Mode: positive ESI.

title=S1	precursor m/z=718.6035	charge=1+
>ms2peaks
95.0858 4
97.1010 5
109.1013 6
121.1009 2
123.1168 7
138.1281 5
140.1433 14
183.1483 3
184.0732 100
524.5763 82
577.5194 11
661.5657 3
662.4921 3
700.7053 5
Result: Small ions: 140.1433 C9H18N+, 123.1168 C9H15+, 109.1013 C8H13+. Retention 65.7 min.

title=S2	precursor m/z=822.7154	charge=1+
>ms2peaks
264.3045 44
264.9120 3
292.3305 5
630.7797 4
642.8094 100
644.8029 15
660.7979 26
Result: The ion is C50H96NO7+. This scan alone may not settle the call. Some main peaks are unassigned, so the spectrum may be mixed. Retention 65.7 min.

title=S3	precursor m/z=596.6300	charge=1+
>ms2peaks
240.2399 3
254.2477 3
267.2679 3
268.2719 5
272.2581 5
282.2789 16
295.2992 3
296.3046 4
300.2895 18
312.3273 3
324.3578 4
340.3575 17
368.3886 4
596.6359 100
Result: Candidate ion formulas, none certain: C39H82NO2+ 0.34. Retention 65.7 min.

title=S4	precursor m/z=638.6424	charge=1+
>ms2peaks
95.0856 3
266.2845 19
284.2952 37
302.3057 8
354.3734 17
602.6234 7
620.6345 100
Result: Probably Cer 41:0;O2, C41H83NO3, as [M+H]+. Confidence 0.82. Retention 65.7 min.
Peak assignments: m/z 620.6345 C41H82NO2+ loss of H2O | m/z 602.6234 C41H80NO+ loss of 2 H2O | m/z 354.3734 C23H48NO+ | m/z 302.3057 C18H40NO2+ | m/z 284.2952 C18H38NO+ | m/z 266.2845 C18H36N+

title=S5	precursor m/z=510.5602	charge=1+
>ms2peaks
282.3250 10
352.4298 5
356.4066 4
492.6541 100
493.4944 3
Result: Best ion formula, uncertain: C34H72NO+. Retention 65.8 min.

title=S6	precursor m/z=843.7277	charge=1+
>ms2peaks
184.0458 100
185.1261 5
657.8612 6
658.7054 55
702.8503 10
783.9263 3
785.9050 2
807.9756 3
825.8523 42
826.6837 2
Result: Best ion formula, uncertain: C49H100N2O6P+. This scan alone may not settle the call. Some main peaks are unassigned, so the spectrum may be mixed. Retention 65.8 min.

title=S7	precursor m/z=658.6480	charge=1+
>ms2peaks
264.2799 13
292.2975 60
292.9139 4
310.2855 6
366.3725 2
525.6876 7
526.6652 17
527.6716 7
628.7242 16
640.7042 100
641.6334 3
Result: The ion is C44H84NO2+. This scan alone may not settle the call. Some main peaks are unassigned, so the spectrum may be mixed. Retention 65.8 min.

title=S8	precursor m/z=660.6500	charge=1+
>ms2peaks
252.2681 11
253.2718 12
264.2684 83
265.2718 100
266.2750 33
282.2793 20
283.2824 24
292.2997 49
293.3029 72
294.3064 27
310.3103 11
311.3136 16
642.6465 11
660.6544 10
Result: Unassigned. Retention 65.9 min.

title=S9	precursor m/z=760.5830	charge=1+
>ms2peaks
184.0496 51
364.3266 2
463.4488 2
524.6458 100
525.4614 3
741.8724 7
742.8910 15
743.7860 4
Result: Best ion formula, uncertain: C42H83NO8P+. Some main peaks are unassigned, so the spectrum may be mixed. Retention 66.0 min.

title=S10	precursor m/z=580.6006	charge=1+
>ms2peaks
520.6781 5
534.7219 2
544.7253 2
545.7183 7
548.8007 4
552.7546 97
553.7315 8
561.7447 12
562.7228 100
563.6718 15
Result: The ion is C38H78NO2+. This scan alone may not settle the call. Some main peaks are unassigned, so the spectrum may be mixed. Retention 66.0 min.

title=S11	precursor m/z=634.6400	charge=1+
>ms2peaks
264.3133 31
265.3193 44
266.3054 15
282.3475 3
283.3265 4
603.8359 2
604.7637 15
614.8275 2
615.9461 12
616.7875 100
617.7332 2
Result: Reads as inorganic or metal-containing ion. This scan alone may not settle the call. Confidence 0.78. Retention 66.1 min.

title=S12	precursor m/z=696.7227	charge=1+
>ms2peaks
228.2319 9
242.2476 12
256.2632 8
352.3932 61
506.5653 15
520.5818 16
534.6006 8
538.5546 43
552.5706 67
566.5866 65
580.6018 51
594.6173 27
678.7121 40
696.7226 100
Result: Reads as inorganic or metal-containing ion. Confidence 0.80. Retention 66.1 min.

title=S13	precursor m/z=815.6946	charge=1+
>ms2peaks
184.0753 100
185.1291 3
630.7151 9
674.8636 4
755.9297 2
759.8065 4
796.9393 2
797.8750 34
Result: Best ion formula, uncertain: C47H96N2O6P+. This scan alone may not settle the call. Confidence 0.69. Retention 66.1 min.
Peak assignments: m/z 184.0753 C12H10NO+

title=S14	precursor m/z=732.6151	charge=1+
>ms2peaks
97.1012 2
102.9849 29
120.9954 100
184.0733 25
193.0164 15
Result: Best ion formula, uncertain: C42H86NO6S+. Confidence 0.68. Retention 66.2 min.
Possible structures for C42H82O6S [M+NH4]+ (probability): 0.24 octadecyl 3-(3-octadecoxy-3-oxopropyl)sulfonylpropanoate, CCCCCCCCCCCCCCCCCCOC(=O)CCS(=O)(=O)CCC(=O)OCCCCCCCCCCCCCCCCCC | 0.76 other
Peak assignments: m/z 193.0164 C6H9O5S+ | m/z 184.0733 C9H12O4+• | m/z 120.9954 C3H5O3S+ | m/z 102.9849 C3H3O2S+

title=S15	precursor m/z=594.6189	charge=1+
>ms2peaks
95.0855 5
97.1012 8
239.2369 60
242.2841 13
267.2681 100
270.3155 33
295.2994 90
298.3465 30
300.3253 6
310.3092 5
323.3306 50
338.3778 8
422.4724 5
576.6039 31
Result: Likely formula C39H79NO2 ([M+H]+, ion C39H80NO2+). This scan alone may not settle the call. Confidence 0.80. Retention 66.2 min.
Peak assignments: m/z 576.6039 C39H78NO+ loss of H2O | m/z 422.4724 C29H60N+ | m/z 338.3778 C23H48N+ | m/z 323.3306 C22H43O+ | m/z 310.3092 C20H40NO+ | m/z 300.3253 C19H42NO+ | m/z 298.3465 C20H44N+ | m/z 295.2994 C20H39O+ | m/z 270.3155 C18H40N+ | m/z 267.2681 C18H35O+ | m/z 242.2841 C16H36N+ | m/z 239.2369 C16H31O+ | m/z 97.1012 C7H13+ | m/z 95.0855 C7H11+

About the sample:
Sample origin: Homo sapiens
Mass spectrometer: LTQ Orbitrap Velos
Study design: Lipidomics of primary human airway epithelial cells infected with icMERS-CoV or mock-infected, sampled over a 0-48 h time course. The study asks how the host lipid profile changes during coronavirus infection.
Treatment: mock infection
Material: primary human airway epithelial cells
Time: 0 h
Method: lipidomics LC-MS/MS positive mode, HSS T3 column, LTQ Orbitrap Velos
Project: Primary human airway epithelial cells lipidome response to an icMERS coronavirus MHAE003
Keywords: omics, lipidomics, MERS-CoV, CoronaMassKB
